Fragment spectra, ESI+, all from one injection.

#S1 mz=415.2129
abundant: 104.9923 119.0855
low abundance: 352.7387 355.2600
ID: Ion formula probably C24H31O6+. This scan alone may not settle the call. tR 555 s.

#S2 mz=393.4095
abundant: 57.0704 [C4H9+] 67.0546 [C5H7+] 69.0702 [C5H9+] 71.0858 [C5H11+] 81.0701 [C6H9+] 83.0857 [C6H11+] 85.1013 [C6H13+] 95.0856 [C7H11+] 97.1013 [C7H13+] 109.1012 [C8H13+] 127.0391
less abundant: 55.0548 [C4H7+] 111.1170 [C8H15+] 113.0962 [C7H13O+] 115.0388 123.1170 [C9H15+] 137.1328 [C10H17+] 151.1482 [C11H19+] 375.3969 393.4085 [precursor]
low abundance: 99.1165 109.0287 125.1324 [C9H17+] 155.1424 [C10H19O+] 165.1636 [C12H21+] 183.1013 197.1171 211.1336 225.1487 239.1633 267.1967 281.2115 295.2273
ID: Ion formula probably C27H53O+. Confidence 0.71. tR 568 s.
Candidates for C27H52O [M+H]+, with the chance of each: CCCCCCCCCCCCCCCCCCCCCCCC=CC(C)=O (in silico) 0.08; C=CCC(=O)CCCCCCCCCCCCCCCCCCCCCCC (in silico) 0.03; none of these 0.89

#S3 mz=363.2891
abundant: 179.1430 [C12H19O+ (loss of C11H20O2)] 363.2892 [precursor]
less abundant: 123.0804 [C8H11O+] 331.2630 [C22H35O2+ (loss of CH4O)]
low abundance: 69.0702 71.0857 [C5H11+] 81.0700 [C6H9+] 95.0854 [C7H11+] 99.0804 107.0853 109.0647 [C7H9O+] 307.2259
ID: Tentatively methyl 11-(3,4-dimethyl-5-pentylfuran-2-yl)undec-10-enoate, CCCCCc1oc(C=CCCCCCCCCC(=O)OC)c(C)c1C or a related isomer (C23H38O3, [M+H]+). Likely class: Fatty Acyls. Confidence 0.57. tR 535 s.
Candidates for C23H38O3 [M+H]+, with the chance of each: methyl 11-(3,4-dimethyl-5-pentylfuran-2-yl)undec-10-enoate, CCCCCc1oc(C=CCCCCCCCCC(=O)OC)c(C)c1C 0.57; none of these 0.43

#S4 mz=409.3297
abundant: 57.0703 [C4H9+] 69.0702 [C5H9+] 71.0859 [C5H11+] 81.0701 [C6H9+] 95.0856 [C7H11+] 109.1013 [C8H13+] 111.0804 [C7H11O+] 119.0856 [C9H11+] 123.1170 [C9H15+] 133.1013 391.3353
less abundant: 67.0547 [C5H7+] 83.0857 [C6H11+] 85.1014 [C6H13+] 91.0545 [C7H7+] 93.0700 [C7H9+] 97.1012 [C7H13+] 107.0855 [C8H11+] 121.1013 135.1170 137.0965 [C9H13O+] 137.1325 [C10H17+] 147.1170 [C11H15+] 149.1326 [C11H17+] 151.0756 [C9H11O2+] 159.1168 [C12H15+] 161.1327 [C12H17+] 171.1171 [C13H15+] 173.1318 [C13H17+] 175.1485 [C13H19+] 185.1320 [C14H17+] 187.1480 [C14H19+] 189.1635 [C14H21+] 201.1642 [C15H21+] 203.1790 [C15H23+] 213.1642 [C16H21+ (loss of C9H24O4)]
ID: Ion formula probably C25H45O4+. This scan alone may not settle the call. Confidence 0.88. tR 517 s.

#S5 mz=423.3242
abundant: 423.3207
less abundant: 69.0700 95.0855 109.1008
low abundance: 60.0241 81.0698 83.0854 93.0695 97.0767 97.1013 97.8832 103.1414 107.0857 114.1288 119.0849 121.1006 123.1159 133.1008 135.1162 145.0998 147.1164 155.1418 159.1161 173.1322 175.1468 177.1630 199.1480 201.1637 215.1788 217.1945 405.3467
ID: Low-mass fragments fit 173.1322 C13H17+, 147.1164 C11H15+, 109.1008 C8H13+, 107.0857 C8H11+, 97.1013 C7H13+, 95.0855 C7H11+, 93.0695 C7H9+, 83.0854 C6H11+, 81.0698 C6H9+, 69.0700 C5H9+. No formula scored well. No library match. tR 510 s.

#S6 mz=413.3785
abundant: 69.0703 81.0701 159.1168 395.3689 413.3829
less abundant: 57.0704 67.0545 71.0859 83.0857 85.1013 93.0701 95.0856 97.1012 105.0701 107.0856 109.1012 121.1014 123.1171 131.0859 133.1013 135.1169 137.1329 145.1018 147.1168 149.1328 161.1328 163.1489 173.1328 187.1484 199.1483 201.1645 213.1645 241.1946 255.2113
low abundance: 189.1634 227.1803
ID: Losses from the precursor: H2O to 395.3689. Low-mass fragments fit 173.1328 C13H17+, 161.1328 C12H17+, 159.1168 C12H15+, 149.1328 C11H17+, 147.1168 C11H15+, 137.1329 C10H17+, 131.0859 C10H11+, 123.1171 C9H15+, 109.1012 C8H13+, 107.0856 C8H11+, 105.0701 C8H9+, 97.1012 C7H13+, 95.0856 C7H11+, 93.0701 C7H9+, 85.1013 C6H13+, 83.0857 C6H11+, 81.0701 C6H9+, 71.0859 C5H11+, 69.0703 C5H9+, 67.0545 C5H7+, 57.0704 C4H9+. No formula scored well. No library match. tR 516 s.

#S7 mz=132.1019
abundant: 60.0812 [C3H10N+ (loss of C3H4O2)] 62.9295 73.0287 [C3H5O2+ (loss of C3H9N)] 121.9662 132.1021 [precursor]
low abundance: 98.0461
ID: Likely formula C6H14NO2 ([M]+, ion C6H14NO2+). Likely class: Organonitrogen compounds. Confidence 0.80. tR 612 s.
Candidates, with the chance of each: 2-formyloxyethyl(trimethyl)azanium, C[N+](C)(C)CCOC=O as [M]+ 0.26; Beta-alanine betaine, C[N+](C)(C)CCC(=O)[O-] as [M+H]+ 0.11; none of these 0.63

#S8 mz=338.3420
abundant: 57.0704 [C4H9+] 69.0702 [C5H9+] 71.0859 [C5H11+] 81.0701 [C6H9+] 83.0857 [C6H11+] 95.0856 [C7H11+] 97.1013 [C7H13+] 111.1170 [C8H15+] 121.1011 135.1168 303.3055 [C22H39+ (loss of H2O + NH3)] 338.3420 [precursor]
less abundant: 55.0548 [C4H7+] 67.0547 [C5H7+] 79.0544 [C6H7+] 85.1013 [C6H13+] 86.0603 [C4H8NO+] 93.0698 [C7H9+] 97.0649 [C6H9O+] 100.0758 [C5H10NO+] 107.0855 [C8H11+] 109.1013 [C8H13+] 111.0804 [C7H11O+] 114.0914 [C6H12NO+] 123.1170 [C9H15+] 125.0964 [C8H13O+] 125.1323 [C9H17+] 128.1072 [C7H14NO+] 139.1116 [C9H15O+ (loss of C13H29N)] 142.1227 [C8H16NO+ (loss of C14H28)] 149.1326 [C11H17+ (loss of C11H27NO)] 153.1277 [C10H17O+ (loss of C12H27N)] 163.1481 [C12H19+ (loss of C10H25NO)] 321.3155 [C22H41O+ (loss of NH3)]
low abundance: 137.1326 [C10H17+] 177.1641 [C13H21+ (loss of C9H23NO)]
ID: Likely formula C22H43NO ([M+H]+, ion C22H44NO+). Likely class: Fatty Acyls. Confidence 0.95. tR 547 s.

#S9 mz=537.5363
abundant: 282.2791 [C18H36NO+]
less abundant: 281.2954 [C18H37N2+] 299.3055 [C18H39N2O+]
low abundance: 194.0040 472.9723 537.5334 [precursor]
ID: [M+H]+ of C34H68N2O2; probably N-[2-(hexadecanoylamino)ethyl]hexadecanamide, CCCCCCCCCCCCCCCC(=O)NCCNC(=O)CCCCCCCCCCCCCCC or a near isomer. Likely class: Fatty Acyls. Confidence 0.72. tR 522 s.
Candidates for C34H68N2O2 [M+H]+, with the chance of each: N-[2-(hexadecanoylamino)ethyl]hexadecanamide, CCCCCCCCCCCCCCCC(=O)NCCNC(=O)CCCCCCCCCCCCCCC 0.72; 2-hexyl-N-[2-(2-hexyldecanoylamino)ethyl]decanamide, CCCCCCCCC(CCCCCC)C(=O)NCCNC(=O)C(CCCCCC)CCCCCCCC 0.04; none of these 0.24

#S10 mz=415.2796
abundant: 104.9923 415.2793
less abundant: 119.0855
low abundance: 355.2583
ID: Low-mass fragments fit 119.0855 C9H11+. Tentative formulas, best first: C23H44O2PS+ (75% of fragment height). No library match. tR 555 s.

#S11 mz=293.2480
abundant: 67.0546 [C5H7+] 81.0701 [C6H9+] 95.0856 [C7H11+ (loss of C12H22O2)] 109.1012 [C8H13+ (loss of C11H20O2)]
less abundant: 55.0549 [C4H7+] 69.0703 [C5H9+] 83.0858 [C6H11+] 93.0700 [C7H9+] 97.1013 [C7H13+ (loss of C12H20O2)] 107.0854 [C8H11+ (loss of C11H22O2)] 121.1012 123.1169 [C9H15+ (loss of C10H18O2)] 133.1014 135.1170 137.1327 [C10H17+ (loss of C9H16O2)] 149.1325 [C11H17+ (loss of C8H16O2)] 151.1118 [C10H15O+ (loss of C9H18O)] 261.2208 [C18H29O+ (loss of CH4O)] 293.2481 [precursor]
low abundance: 79.0546 [C6H7+] 95.0491 97.0648 [C6H9O+ (loss of C13H24O)] 105.0700 119.0856 [C9H11+ (loss of C10H22O2)] 121.1093 123.0810 [C8H11O+ (loss of C11H22O)] 151.1482 159.1168 [C12H15+ (loss of C7H18O2)] 161.1323 [C12H17+ (loss of C7H16O2)] 163.1114 [C11H15O+ (loss of C8H18O)] 163.1483 [C12H19+ (loss of C7H14O2)] 173.1327 177.1277 [C12H17O+ (loss of C7H16O)] 177.1636 [C13H21+ (loss of C6H12O2)] 187.1485 243.2104 [C18H27+ (loss of CH6O2)]
ID: A weak lead: FA 18:3 methyl ester, C19H32O2, [M+H]+. Confidence 0.59. tR 521 s.

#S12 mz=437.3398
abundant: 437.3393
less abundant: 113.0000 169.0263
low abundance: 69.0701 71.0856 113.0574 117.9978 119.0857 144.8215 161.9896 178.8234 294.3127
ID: Ion formula probably C30H45O2+. This scan alone may not settle the call. tR 521 s.

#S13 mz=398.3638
abundant: 86.0967 [C5H12N+] 132.1021 [C6H14NO2+]
less abundant: 67.9061 237.9213 272.3094 323.0912
ID: Tentatively 4-methyl-2-(octadecanoylamino)pentanoic acid, CCCCCCCCCCCCCCCCCC(=O)NC(CC(C)C)C(=O)O or a related isomer (C24H47NO3, [M+H]+). Likely class: Carboxylic acids and derivatives. Confidence 0.59. tR 530 s.
Candidates for C24H47NO3 [M+H]+, with the chance of each: 4-methyl-2-(octadecanoylamino)pentanoic acid, CCCCCCCCCCCCCCCCCC(=O)NC(CC(C)C)C(=O)O 0.43; 2-(octadecanoylamino)hexanoic acid, CCCCCCCCCCCCCCCCCC(=O)NC(CCCC)C(=O)O 0.11; none of these 0.46

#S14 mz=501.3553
abundant: 375.2870 [C22H40NaO3+ (loss of C7H10O2)] 501.3547 [precursor]
less abundant: 193.0472 [C8H10NaO4+] 357.2768 [C22H38NaO2+ (loss of C7H12O3)] 439.3580
low abundance: 191.0688 [C9H12NaO3+] 235.0583 [C10H12NaO5+] 253.2131 372.2986 435.9631 457.3640 [C28H50NaO3+ (loss of CO2)] 467.9382
ID: Ion formula probably C29H50NaO5+. This ion alone may not settle the call. Confidence 0.67. tR 543 s.

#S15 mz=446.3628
abundant: 400.3575 [C27H46NO+ (loss of CH2O2)] 446.3630 [precursor]
less abundant: 136.0754 428.3513 [C28H46NO2+ (loss of H2O)]
low abundance: 165.0911 [C10H13O2+] 178.0864 [C10H12NO2+] 180.0660 [C9H10NO3+] 302.2444 410.3408 [C28H44NO+ (loss of 2 H2O)] 437.4030
ID: Ion formula probably C28H48NO3+. This scan alone may not settle the call. Confidence 0.89. tR 534 s.

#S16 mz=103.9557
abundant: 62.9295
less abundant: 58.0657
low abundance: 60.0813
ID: No formula scored well. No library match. tR 523 s.

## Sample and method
Source given for the study: environmental samples
Instrument: Q Exactive
Study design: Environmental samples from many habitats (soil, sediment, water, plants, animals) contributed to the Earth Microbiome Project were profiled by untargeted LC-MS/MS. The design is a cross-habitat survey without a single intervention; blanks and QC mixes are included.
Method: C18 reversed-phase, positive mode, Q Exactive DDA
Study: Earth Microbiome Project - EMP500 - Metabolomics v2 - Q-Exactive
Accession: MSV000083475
